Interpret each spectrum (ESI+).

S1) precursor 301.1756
big peaks	114.0917 [C6H12NO+] 131.1181 [C6H15N2O+]
mid-size peaks	127.0756 [C7H11O2+] 85.0654 [C5H9O+] 81.0706 [C6H9+] 109.0652 [C7H9O+] 257.1862 [C13H25N2O3+ (loss of CO2)] 175.1078 [C7H15N2O3+]
small peaks	158.0813 [C7H12NO3+] 284.1141 79.0548 283.1320 266.1034 163.0757
Identity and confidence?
Best ion formula, uncertain: C14H25N2O5+. (p = 0.86). Retention 2.2 min.

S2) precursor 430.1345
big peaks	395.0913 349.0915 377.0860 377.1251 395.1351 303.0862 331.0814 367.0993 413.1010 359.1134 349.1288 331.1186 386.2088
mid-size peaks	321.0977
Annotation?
C18H24NO11+; most likely C18H20O11 as [M+NH4]+. No structure assigned. Retention 2.2 min.

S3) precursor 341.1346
big peaks	341.1346 [precursor] 323.1235 324.1051 306.0983 [C15H16NO6+ (loss of H2O + NH3)]
mid-size peaks	278.1019 305.1090 277.1139 295.1279 234.1128 [C13H16NO3+] 281.1130 124.0760 [C7H10NO+] 296.1139 [C14H18NO6+ (loss of CH3NO)] 323.0822 323.1613
Identity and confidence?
Ion formula C15H21N2O7+; adduct and structure open. (p = 0.95). Retention 2.2 min.

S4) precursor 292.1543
big peaks	292.1554 [precursor]
mid-size peaks	274.1446 [C16H20NO3+ (loss of H2O)]
small peaks	96.0813 [C6H10N+] 274.1096 110.0969 [C7H12N+] 246.1138 [C14H16NO3+ (loss of C2H6O)] 111.0445 [C6H7O2+] 257.1028 228.1383 [C15H18NO+ (loss of CH2O2 + H2O)] 246.1499 [C15H20NO2+ (loss of CH2O2)] 275.1047 239.0918 139.0395 [C7H7O3+] 211.0607
Identity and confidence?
C16H22NO4+; most likely C16H21NO4 as [M+H]+. No structure assigned. (p = 0.86). Retention 2.2 min.
Chance of each structure for C16H21NO4 [M+H]+: 0.10 O=C1CC2CC3C(=O)C4(O)N5CCCC13C4(C2)C(O)CC5 | 0.90 something else

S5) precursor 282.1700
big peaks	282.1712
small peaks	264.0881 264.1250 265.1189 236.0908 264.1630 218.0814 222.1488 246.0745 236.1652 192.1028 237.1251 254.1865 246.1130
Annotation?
C15H24NO4+; most likely C15H23NO4 as [M+H]+. No structure assigned. Retention 2.3 min.

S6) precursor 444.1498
big peaks	409.1125 363.1079 [C18H19O8+ (loss of CH7NO3)] 391.1003 381.1178 345.0974 [C18H17O7+ (loss of CH9NO4)] 427.1207 317.1027 [C17H17O6+] 373.0905
mid-size peaks	299.0912 255.1018 [C16H15O3+] 327.1211 391.1414 345.1345 271.0970 [C16H15O4+]
Annotation?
C19H26NO11+; most likely C19H22O11 as [M+NH4]+. No structure assigned. (p = 0.98). Retention 2.4 min.

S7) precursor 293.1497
big peaks	293.1505 [precursor]
mid-size peaks	275.1387 275.1027
small peaks	150.0776 247.1447 [C14H19N2O2+ (loss of CH2O2)] 247.1103 136.0757 [C8H10NO+] 261.1243 [C14H17N2O3+ (loss of CH4O)] 85.0289 [C4H5O2+] 263.1391 [C14H19N2O3+ (loss of CH2O)] 154.0859 [C8H12NO2+] 257.1301 [C15H17N2O2+ (loss of 2 H2O)] 233.0918 159.0801 [C11H11O+]
What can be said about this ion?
Ion formula C15H21N2O4+; adduct and structure open. (p = 1.00). Retention 2.4 min.

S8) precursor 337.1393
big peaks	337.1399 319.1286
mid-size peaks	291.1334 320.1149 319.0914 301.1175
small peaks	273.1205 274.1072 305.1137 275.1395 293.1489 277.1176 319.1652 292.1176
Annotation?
C16H21N2O6+; most likely C16H20N2O6 as [M+H]+. No structure assigned. Retention 2.4 min.

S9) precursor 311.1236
big peaks	311.1244 [precursor] 293.1134 [C14H17N2O5+ (loss of H2O)] 293.1499 294.0981 [C14H16NO6+ (loss of NH3)]
mid-size peaks	265.1181 248.0921 [C13H14NO4+ (loss of CH5NO2)] 275.1016 247.1071 266.1024 [C13H16NO5+ (loss of CH3NO)] 124.0757 [C7H10NO+] 276.0869 [C14H14NO5+ (loss of H2O + NH3)] 275.1376 250.1079 [C13H16NO4+ (loss of CH3NO2)] 220.0969 [C12H14NO3+ (loss of C2H5NO3)]
Which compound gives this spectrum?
[M+H]+ of C14H18N2O6; a weak lead is NC(=O)CCC(NC(Cc1ccc(O)cc1)C(=O)O)C(=O)O or something close to it. Class: Carboxylic acids and derivatives. (p = 0.55). Retention 2.4 min.
Chance of each structure for C14H18N2O6 [M+H]+: 0.17 NC(=O)CCC(NC(Cc1ccc(O)cc1)C(=O)O)C(=O)O | 0.83 something else

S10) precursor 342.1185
big peaks	324.1091 [C15H18NO7+ (loss of H2O)] 236.1145 342.1193 [precursor] 325.0963 325.1360 278.1031 [C14H16NO5+ (loss of CH2O2 + H2O)] 307.1169 310.1521 306.0982 [C15H16NO6+ (loss of 2 H2O)] 307.0826 [C15H15O7+ (loss of H2O + NH3)] 85.0291 [C4H5O2+] 194.1040 111.0445 [C6H7O2+] 289.1082
Best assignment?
C15H20NO8+; most likely C15H19NO8 as [M+H]+. No structure assigned. (p = 0.83). Retention 2.4 min.

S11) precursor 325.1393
big peaks	325.1402 [precursor] 307.1292 [C15H19N2O5+ (loss of H2O)]
mid-size peaks	308.1102 279.1342 [C14H19N2O4+ (loss of CH2O2)] 251.1393 [C13H19N2O3+ (loss of C2H2O3)] 307.0909 289.1175 262.1082 [C14H16NO4+ (loss of CH5NO2)] 266.1631 265.1183 [C13H17N2O4+ (loss of C2H4O2)] 310.1519 261.1227 290.1034 [C15H16NO5+ (loss of H2O + NH3)] 124.0758 [C7H10NO+]
What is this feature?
C15H21N2O6+; most likely C15H20N2O6 as [M+H]+. No structure assigned. (p = 0.85). Retention 2.4 min.

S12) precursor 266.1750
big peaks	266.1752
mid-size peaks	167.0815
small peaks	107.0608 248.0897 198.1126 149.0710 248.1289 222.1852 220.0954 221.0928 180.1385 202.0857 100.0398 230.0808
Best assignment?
Ion formula C15H24NO3+; adduct and structure open. A better scan would help confirm this. Retention 2.4 min.

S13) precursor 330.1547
big peaks	100.0762 [C5H10NO+] 101.0794
mid-size peaks	295.0818 313.0923 144.0656 [C6H10NO3+] 295.1184 [C15H19O6+ (loss of H2O + NH3)] 204.1426 203.1390 267.0870 [C13H15O6+ (loss of C2H9NO)] 130.0500 [C5H8NO3+] 277.1074 [C15H17O5+ (loss of 2 H2O + NH3)] 313.1288 [C15H21O7+ (loss of NH3)] 312.1076 277.0713
Annotation?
Best ion formula, uncertain: C15H24NO7+. (p = 0.72). Retention 2.5 min.

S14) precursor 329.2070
big peaks	100.0761 [C5H10NO+] 203.1391 [C9H19N2O3+] 329.2094 [precursor]
mid-size peaks	126.0916 [C7H12NO+] 85.0654 [C5H9O+] 127.0756 [C7H11O2+]
small peaks	125.1076 [C7H13N2+] 81.0705 [C6H9+] 109.0650 [C7H9O+] 185.1285 [C9H17N2O2+] 186.1127 [C9H16NO3+] 143.1180 312.1083 294.1001
Annotation?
Best ion formula, uncertain: C16H29N2O5+. (p = 0.79). Retention 2.5 min.

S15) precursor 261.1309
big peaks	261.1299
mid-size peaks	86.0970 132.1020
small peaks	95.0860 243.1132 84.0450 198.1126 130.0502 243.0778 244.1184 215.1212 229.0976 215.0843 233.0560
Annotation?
Fragments with one fitting formula: 132.1020 C6H14NO2+, 95.0860 C7H11+, 86.0970 C5H12N+, 84.0450 C4H6NO+. Retention 2.5 min.

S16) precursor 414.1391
big peaks	379.0997 101.0602 [C5H9O2+] 397.1095 361.0921 [C18H17O8+ (loss of 2 H2O + NH3)] 333.0973 [C17H17O7+ (loss of CH7NO3)] 351.1096 [C17H19O8+ (loss of CH5NO2)] 361.1293 379.1496 315.0867 [C17H15O6+ (loss of CH9NO4)] 333.1339 99.0447 [C5H7O2+] 315.1233
mid-size peaks	129.0911 [C7H13O2+] 287.0923 [C16H15O5+]
Which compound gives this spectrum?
C18H24NO10+; most likely C18H20O10 as [M+NH4]+. No structure assigned. (p = 0.88). Retention 2.5 min.

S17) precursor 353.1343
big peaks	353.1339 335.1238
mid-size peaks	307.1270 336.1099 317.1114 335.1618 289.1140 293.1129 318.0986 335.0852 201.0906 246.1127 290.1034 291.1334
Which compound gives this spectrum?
Best ion formula, uncertain: C16H21N2O7+. Retention 2.5 min.

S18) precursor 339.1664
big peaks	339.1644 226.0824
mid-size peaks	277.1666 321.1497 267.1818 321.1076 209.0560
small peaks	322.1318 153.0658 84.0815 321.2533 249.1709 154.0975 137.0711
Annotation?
Candidate ion formulas, none certain: C15H23N4O5+ (53% of fragment height). Top candidate: [M+H]+ of C15H22N4O5. Assuming C15H23N4O5+: fragment formulas: 277.1666 C14H21N4O2+, 267.1818 C13H23N4O2+, 249.1709 C13H21N4O+, 226.0824 C9H12N3O4+, 209.0560 C9H9N2O4+, 154.0975 C7H12N3O+, 153.0658 C7H9N2O2+, 137.0711 C7H9N2O+, 84.0815 C5H10N+. Retention 2.5 min.

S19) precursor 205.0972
big peaks	188.0706 [C11H10NO2+ (loss of NH3)] 146.0600 [C9H8NO+ (loss of C2H5NO)]
mid-size peaks	144.0808 [C10H10N+ (loss of CH3NO2)] 118.0654 [C8H8N+ (loss of C3H5NO2)] 159.0917 [C10H11N2+ tryptophan immonium] 205.0975 [precursor]
small peaks	170.0600 [C11H8NO+ (loss of H2O + NH3)] 132.0809 [C9H10N+ (loss of C2H3NO2)]
Annotation?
Likely Tryptophan, NC(Cc1c[nH]c2ccccc12)C(=O)O (C11H12N2O2, [M+H]+). (p = 0.84). Retention 2.6 min.
Chance of each structure for C11H12N2O2 [M+H]+: 0.84 Tryptophan, NC(Cc1c[nH]c2ccccc12)C(=O)O | 0.16 something else

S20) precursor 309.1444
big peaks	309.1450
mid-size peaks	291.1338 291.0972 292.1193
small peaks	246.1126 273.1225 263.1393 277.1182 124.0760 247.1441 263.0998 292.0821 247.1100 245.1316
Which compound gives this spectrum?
Ion formula C15H21N2O5+; adduct and structure open. Retention 2.6 min.

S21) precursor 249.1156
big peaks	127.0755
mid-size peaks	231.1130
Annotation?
Candidate ion formulas, none certain: C11H21O4S+ (60% of fragment height). Top candidate: [M+H]+ of C11H20O4S. Fragments with one fitting formula: 127.0755 C7H11O2+. Retention 2.6 min.

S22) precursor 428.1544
big peaks	393.1194 [C19H21O9+ (loss of H2O + NH3)] 347.1129 [C18H19O7+ (loss of CH7NO3)] 411.1310 [C19H23O10+ (loss of NH3)] 375.1078 [C19H19O8+ (loss of 2 H2O + NH3)] 365.1246 [C18H21O8+ (loss of CH5NO2)] 329.1013
mid-size peaks	301.1071 [C17H17O5+] 357.0960 283.0963 319.1184 [C17H19O6+] 285.1121 393.0807 365.0854 257.1179 [C16H17O3+]
What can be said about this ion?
C19H26NO10+; most likely C19H22O10 as [M+NH4]+. No structure assigned. (p = 0.86). Retention 2.7 min.

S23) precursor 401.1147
big peaks	303.1374 [C13H23N2O4S+ (loss of H3PO4)]
mid-size peaks	159.0584 366.1241 384.1328 348.1142 184.0970 [C9H14NO3+] 320.1194 99.0556 [C4H7N2O+]
small peaks	201.0697 [C8H13N2O2S+] 301.1058 [C10H22O8P+] 338.1274 175.0536 [C6H11N2O2S+] 88.0221 [C3H6NS+] 319.1187
Best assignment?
[M+H]+ of C13H25N2O8PS; best candidate, uncertain: S-acetylphosphopantotheine, CC(=O)SCCNC(=O)CCNC(=O)C(O)C(C)(C)COP(=O)(O)O. Class: Carboxylic acids and derivatives. A better scan would help confirm this. (p = 0.57). Retention 2.7 min.
Chance of each structure for C13H25N2O8PS [M+H]+: 0.57 S-acetylphosphopantotheine, CC(=O)SCCNC(=O)CCNC(=O)C(O)C(C)(C)COP(=O)(O)O | 0.43 something else

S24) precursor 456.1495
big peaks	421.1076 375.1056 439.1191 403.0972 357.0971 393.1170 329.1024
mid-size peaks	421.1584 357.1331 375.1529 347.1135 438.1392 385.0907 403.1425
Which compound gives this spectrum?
Best ion formula, uncertain: C20H26NO11+. Retention 2.7 min.

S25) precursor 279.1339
big peaks	279.1358 [precursor] 163.0867 [C9H11N2O+]
mid-size peaks	261.1240 [C14H17N2O3+ (loss of H2O)] 247.1084 [C13H15N2O3+ (loss of CH4O)] 147.0915 [C9H11N2+]
small peaks	233.1303 262.1069 261.0874 149.0235 [C8H5O3+] 234.1124 [C13H16NO3+ (loss of CH3NO)] 219.1157 145.1014 235.1446 [C13H19N2O2+ (loss of CO2)] 216.1018 [C13H14NO2+ (loss of CH5NO2)]
Best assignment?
Best ion formula, uncertain: C14H19N2O4+. (p = 0.89). Retention 2.8 min.

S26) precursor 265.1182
big peaks	265.1187 [precursor] 247.1079 [C13H15N2O3+ (loss of H2O)] 229.0974 [C13H13N2O2+ (loss of 2 H2O)]
mid-size peaks	247.1443
small peaks	219.1147 120.0811 [C8H10N+] 248.0913 203.1182 [C12H15N2O+ (loss of CH2O3)] 221.1284 [C12H17N2O2+ (loss of CO2)] 220.0968 [C12H14NO3+ (loss of CH3NO)] 248.1281 201.1026 [C12H13N2O+ (loss of CH2O2 + H2O)] 237.1237 219.1503
Identity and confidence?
C13H17N2O4+; most likely C13H16N2O4 as [M+H]+. No structure assigned. (p = 0.71). Retention 2.8 min.

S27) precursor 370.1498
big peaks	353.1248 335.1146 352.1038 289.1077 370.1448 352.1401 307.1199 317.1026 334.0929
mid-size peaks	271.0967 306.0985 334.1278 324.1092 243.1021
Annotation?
Neutral losses: NH3 to 353.1248, H2O to 352.1401, H2O + NH3 to 335.1146, C2H6O to 324.1092. Retention 2.8 min.

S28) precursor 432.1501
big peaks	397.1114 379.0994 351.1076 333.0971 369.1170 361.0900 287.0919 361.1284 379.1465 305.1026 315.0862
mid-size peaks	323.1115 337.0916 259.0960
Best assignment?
Best ion formula, uncertain: C18H26NO11+. This ion alone may not settle the call. Retention 2.8 min.

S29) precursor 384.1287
big peaks	349.1302 366.1204 [C17H20NO8+ (loss of H2O)] 349.0930 [C17H17O8+ (loss of H2O + NH3)] 331.1187 367.0978 367.1467 303.1239 348.1091 [C17H18NO7+ (loss of 2 H2O)] 320.1145 [C16H18NO6+ (loss of CH2O2 + H2O)] 321.0984 [C16H17O7+ (loss of CH5NO2)] 303.0875 [C16H15O6+ (loss of CH7NO3)] 384.1286 [precursor] 285.1130 338.1242 [C16H20NO7+ (loss of CH2O2)]
What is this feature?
Best ion formula, uncertain: C17H22NO9+. (p = 0.85). Retention 2.8 min.

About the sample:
Source given for the study: environmental samples
MS platform: Q Exactive
Preparation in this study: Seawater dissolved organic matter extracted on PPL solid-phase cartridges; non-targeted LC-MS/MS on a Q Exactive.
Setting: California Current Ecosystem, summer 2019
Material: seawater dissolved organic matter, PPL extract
Extract: PPL solid-phase extraction
Data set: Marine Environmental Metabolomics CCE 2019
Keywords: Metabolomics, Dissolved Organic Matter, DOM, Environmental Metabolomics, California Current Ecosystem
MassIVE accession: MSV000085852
